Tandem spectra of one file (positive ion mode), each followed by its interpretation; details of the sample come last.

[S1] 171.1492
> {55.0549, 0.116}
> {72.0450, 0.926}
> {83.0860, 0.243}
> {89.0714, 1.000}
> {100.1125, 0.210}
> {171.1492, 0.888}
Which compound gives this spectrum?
Main product ions: 89.0714 C3H9N2O+, 72.0450 C3H6NO+. Ion C9H19N2O+, likely [M+H]+ of C9H18N2O; structure open. Confidence 0.89. It comes off at 4.1 min.
Chance of each structure for C9H18N2O [M+H]+: 0.28 3-Cyclohexyl-1,1-dimethylurea, CN(C)C(=O)NC1CCCCC1; 0.72 something else

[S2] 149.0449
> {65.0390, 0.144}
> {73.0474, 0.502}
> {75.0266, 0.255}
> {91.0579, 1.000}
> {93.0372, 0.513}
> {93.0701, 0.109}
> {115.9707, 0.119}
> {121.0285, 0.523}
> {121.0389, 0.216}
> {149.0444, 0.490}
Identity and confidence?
No annotation. It comes off at 4.3 min.

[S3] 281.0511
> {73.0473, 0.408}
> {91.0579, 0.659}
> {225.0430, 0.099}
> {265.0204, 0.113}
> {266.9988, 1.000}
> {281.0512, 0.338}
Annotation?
Likely siloxane background ion. Confidence 0.95. It comes off at 4.3 min.

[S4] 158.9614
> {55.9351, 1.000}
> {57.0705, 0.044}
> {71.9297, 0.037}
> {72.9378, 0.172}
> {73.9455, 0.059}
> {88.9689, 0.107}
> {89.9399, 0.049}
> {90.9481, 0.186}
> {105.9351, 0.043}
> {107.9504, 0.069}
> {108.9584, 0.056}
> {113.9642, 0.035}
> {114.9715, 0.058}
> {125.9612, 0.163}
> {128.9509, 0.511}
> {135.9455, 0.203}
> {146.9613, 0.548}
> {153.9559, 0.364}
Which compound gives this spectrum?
Likely inorganic or metal-containing ion. Confidence 0.80. It comes off at 4.1 min.

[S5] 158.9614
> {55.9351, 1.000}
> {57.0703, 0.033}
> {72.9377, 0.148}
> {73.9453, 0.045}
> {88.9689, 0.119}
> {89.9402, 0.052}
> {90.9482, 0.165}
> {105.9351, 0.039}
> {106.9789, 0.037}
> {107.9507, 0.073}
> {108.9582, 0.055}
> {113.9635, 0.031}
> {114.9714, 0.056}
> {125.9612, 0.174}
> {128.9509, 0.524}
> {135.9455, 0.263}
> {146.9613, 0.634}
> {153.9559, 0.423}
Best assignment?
Likely inorganic or metal-containing ion. Confidence 0.80. It comes off at 4.2 min.

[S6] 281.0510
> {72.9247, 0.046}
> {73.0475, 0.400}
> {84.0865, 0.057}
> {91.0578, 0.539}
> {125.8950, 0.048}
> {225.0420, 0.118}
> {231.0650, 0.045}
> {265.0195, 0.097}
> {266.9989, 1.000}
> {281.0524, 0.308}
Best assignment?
Likely siloxane background ion. Confidence 0.95. It comes off at 4.1 min.

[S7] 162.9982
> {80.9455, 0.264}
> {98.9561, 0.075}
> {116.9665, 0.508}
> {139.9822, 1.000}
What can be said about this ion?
Likely inorganic or metal-containing ion. Confidence 0.80. It comes off at 4.3 min.

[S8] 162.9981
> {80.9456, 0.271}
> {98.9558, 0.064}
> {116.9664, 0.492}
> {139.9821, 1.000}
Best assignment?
Likely inorganic or metal-containing ion. Confidence 0.80. It comes off at 4.1 min.

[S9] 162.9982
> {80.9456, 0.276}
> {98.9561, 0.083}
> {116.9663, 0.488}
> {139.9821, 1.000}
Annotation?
Likely inorganic or metal-containing ion. Confidence 0.80. It comes off at 4.4 min.

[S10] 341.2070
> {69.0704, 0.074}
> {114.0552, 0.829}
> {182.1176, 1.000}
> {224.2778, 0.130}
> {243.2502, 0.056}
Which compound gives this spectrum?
Ion C17H29N2O5+, likely [M+H]+ of C17H28N2O5; structure open. Likely class: Carboxylic acids and derivatives. This scan alone may not settle the call. Confidence 0.83. It comes off at 4.3 min.

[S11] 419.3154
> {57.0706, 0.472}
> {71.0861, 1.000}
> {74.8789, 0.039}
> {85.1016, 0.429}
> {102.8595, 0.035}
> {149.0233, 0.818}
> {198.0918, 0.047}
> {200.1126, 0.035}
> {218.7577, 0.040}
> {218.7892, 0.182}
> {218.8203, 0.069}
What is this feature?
Peaks explained: 149.0233 C8H5O3+, 85.1016 C6H13+, 71.0861 C5H11+, 57.0706 C4H9+. Ion C26H43O4+, likely [M+H]+ of C26H42O4; structure open. Likely class: Benzene and substituted derivatives. Confidence 0.96. It comes off at 4.2 min.
Chance of each structure for C26H42O4 [M+H]+: 0.30 Diisononyl phthalate, CC(C)CCCCCCOC(=O)c1ccccc1C(=O)OCCCCCCC(C)C; 0.05 Bis(3,5,5-trimethylhexyl) phthalate, CC(CCOC(=O)c1ccccc1C(=O)OCCC(C)CC(C)(C)C)CC(C)(C)C; 0.03 bis(2,4-dimethylheptyl) benzene-1,2-dicarboxylate, CCCC(C)CC(C)COC(=O)c1ccccc1C(=O)OCC(C)CC(C)CCC; 0.62 something else

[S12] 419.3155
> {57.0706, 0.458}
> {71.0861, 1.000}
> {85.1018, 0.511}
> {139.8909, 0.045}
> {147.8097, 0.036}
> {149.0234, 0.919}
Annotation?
Assigned ions: 149.0234 C8H5O3+, 85.1018 C6H13+, 71.0861 C5H11+. Ion C26H43O4+, likely [M+H]+ of C26H42O4; structure open. Likely class: Benzene and substituted derivatives. Confidence 0.98. It comes off at 4.3 min.
Chance of each structure for C26H42O4 [M+H]+: 0.30 Diisononyl phthalate, CC(C)CCCCCCOC(=O)c1ccccc1C(=O)OCCCCCCC(C)C; 0.05 Bis(3,5,5-trimethylhexyl) phthalate, CC(CCOC(=O)c1ccccc1C(=O)OCCC(C)CC(C)(C)C)CC(C)(C)C; 0.03 bis(2,4-dimethylheptyl) benzene-1,2-dicarboxylate, CCCC(C)CC(C)COC(=O)c1ccccc1C(=O)OCC(C)CC(C)CCC; 0.62 something else

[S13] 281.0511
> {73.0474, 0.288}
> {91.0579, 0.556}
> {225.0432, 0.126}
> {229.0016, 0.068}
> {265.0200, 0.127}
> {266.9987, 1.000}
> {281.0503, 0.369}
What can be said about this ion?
Likely siloxane background ion. Confidence 0.95. It comes off at 4.4 min.

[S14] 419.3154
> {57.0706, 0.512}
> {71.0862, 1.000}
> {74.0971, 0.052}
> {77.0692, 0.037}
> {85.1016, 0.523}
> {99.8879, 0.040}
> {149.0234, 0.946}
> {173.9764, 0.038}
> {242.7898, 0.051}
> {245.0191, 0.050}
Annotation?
Fragments: 149.0234 C8H5O3+, 85.1016 C6H13+, 71.0862 C5H11+, 57.0706 C4H9+. Ion C26H43O4+, likely [M+H]+ of C26H42O4; structure open. Likely class: Benzene and substituted derivatives. Confidence 0.97. It comes off at 4.3 min.
Chance of each structure for C26H42O4 [M+H]+: 0.30 Diisononyl phthalate, CC(C)CCCCCCOC(=O)c1ccccc1C(=O)OCCCCCCC(C)C; 0.05 Bis(3,5,5-trimethylhexyl) phthalate, CC(CCOC(=O)c1ccccc1C(=O)OCCC(C)CC(C)(C)C)CC(C)(C)C; 0.03 bis(2,4-dimethylheptyl) benzene-1,2-dicarboxylate, CCCC(C)CC(C)COC(=O)c1ccccc1C(=O)OCC(C)CC(C)CCC; 0.62 something else

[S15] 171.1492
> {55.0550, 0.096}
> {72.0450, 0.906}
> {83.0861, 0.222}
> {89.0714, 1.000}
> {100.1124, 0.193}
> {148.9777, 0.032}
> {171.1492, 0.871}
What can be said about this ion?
Ion C9H19N2O+, likely [M+H]+ of C9H18N2O; structure open. Confidence 0.90. It comes off at 4.4 min.
Chance of each structure for C9H18N2O [M+H]+: 0.28 3-Cyclohexyl-1,1-dimethylurea, CN(C)C(=O)NC1CCCCC1; 0.72 something else

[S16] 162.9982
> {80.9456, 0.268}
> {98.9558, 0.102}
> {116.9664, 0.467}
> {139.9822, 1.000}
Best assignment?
Likely inorganic or metal-containing ion. Confidence 0.80. It comes off at 4.2 min.

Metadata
The study covers: Botrytis cinerea, Bacillus subtilis
Instrument: Q Exactive HF
Method: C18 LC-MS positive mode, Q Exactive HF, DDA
Dataset: Botrytis-Bacillus - Interaction
